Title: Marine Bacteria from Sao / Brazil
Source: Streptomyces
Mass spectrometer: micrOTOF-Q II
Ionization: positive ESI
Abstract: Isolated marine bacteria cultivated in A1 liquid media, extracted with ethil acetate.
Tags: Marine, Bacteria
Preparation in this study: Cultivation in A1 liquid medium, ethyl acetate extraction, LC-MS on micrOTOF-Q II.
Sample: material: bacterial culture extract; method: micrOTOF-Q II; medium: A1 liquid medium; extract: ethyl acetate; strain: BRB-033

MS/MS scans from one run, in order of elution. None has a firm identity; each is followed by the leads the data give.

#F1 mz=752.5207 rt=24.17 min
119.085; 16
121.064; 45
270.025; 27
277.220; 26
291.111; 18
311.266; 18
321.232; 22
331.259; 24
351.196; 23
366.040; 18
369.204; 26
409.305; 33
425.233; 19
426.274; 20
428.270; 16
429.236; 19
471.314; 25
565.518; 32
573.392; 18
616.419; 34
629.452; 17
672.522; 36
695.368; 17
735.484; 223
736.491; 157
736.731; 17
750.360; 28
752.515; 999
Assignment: Losses from the precursor: NH3 to 735.484. Small ions: 119.085 C9H11+. No confident formula. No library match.

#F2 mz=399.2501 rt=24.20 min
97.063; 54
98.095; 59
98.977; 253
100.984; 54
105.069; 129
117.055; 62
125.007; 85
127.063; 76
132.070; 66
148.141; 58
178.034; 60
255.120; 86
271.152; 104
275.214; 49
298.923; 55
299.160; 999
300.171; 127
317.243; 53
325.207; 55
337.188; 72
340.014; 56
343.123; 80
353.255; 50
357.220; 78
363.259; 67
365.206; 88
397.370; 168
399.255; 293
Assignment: Likely Tri(butoxyethyl)phosphate, CCCCOCCOP(=O)(OCCOCCCC)OCCOCCCC or a close isomer (C18H39O7P, [M+H]+). This scan alone may not settle the call.
Structure candidates for C18H39O7P [M+H]+, most likely first: Tri(butoxyethyl)phosphate, CCCCOCCOP(=O)(OCCOCCCC)OCCOCCCC 51%; tris[1-(2-methylpropoxy)ethyl] phosphate, CC(C)COC(C)OP(=O)(OC(C)OCC(C)C)OC(C)OCC(C)C 10%; not listed 39%

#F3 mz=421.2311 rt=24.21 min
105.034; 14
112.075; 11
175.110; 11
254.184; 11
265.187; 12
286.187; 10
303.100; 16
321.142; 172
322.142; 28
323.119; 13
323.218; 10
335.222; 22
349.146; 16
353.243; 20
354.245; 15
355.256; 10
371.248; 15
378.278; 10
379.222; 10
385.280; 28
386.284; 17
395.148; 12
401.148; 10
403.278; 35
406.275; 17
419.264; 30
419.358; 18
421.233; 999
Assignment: Likely Tri(butoxyethyl)phosphate, CCCCOCCOP(=O)(OCCOCCCC)OCCOCCCC or a close isomer (C18H39O7P, [M+Na]+). Another ion of the same compound would help confirm this.

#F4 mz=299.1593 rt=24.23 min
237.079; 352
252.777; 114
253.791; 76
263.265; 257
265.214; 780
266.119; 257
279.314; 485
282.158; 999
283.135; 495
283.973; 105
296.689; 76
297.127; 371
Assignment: Ion formula probably C12H28O6P+. Possibly formed in the source. Some main peaks are unassigned, so the spectrum may be mixed.

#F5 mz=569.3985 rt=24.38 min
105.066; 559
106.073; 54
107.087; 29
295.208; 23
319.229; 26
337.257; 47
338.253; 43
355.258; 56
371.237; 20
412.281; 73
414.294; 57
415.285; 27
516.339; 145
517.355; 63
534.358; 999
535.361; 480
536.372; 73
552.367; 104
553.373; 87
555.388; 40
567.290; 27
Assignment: Losses from the precursor: NH3 to 552.367, H2O + NH3 to 534.358. Candidate ion formulas, none certain: C34H53N2O5+ 0.09. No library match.

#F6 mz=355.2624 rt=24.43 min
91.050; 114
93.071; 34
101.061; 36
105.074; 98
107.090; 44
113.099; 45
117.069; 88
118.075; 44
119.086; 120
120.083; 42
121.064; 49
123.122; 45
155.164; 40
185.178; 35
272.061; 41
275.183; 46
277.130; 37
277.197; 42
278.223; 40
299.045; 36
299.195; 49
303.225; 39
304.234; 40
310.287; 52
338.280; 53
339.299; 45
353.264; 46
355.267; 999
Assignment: Losses from the precursor: C4H8 to 299.195. No confident formula. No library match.

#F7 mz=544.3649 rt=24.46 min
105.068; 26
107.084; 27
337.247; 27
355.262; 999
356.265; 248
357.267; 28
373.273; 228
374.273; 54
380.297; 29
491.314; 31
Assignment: Likely formula C32H46O6 ([M+NH4]+, ion C32H50NO6+). Likely class: Steroids and steroid derivatives.

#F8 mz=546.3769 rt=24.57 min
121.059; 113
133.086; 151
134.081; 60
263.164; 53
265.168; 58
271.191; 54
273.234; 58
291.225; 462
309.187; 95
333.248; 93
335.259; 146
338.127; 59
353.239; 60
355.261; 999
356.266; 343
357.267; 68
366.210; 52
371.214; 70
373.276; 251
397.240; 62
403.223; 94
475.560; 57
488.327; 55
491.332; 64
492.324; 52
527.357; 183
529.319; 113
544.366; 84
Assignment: Candidate ion formulas, none certain: C27H52N3O8+ 0.10. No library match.
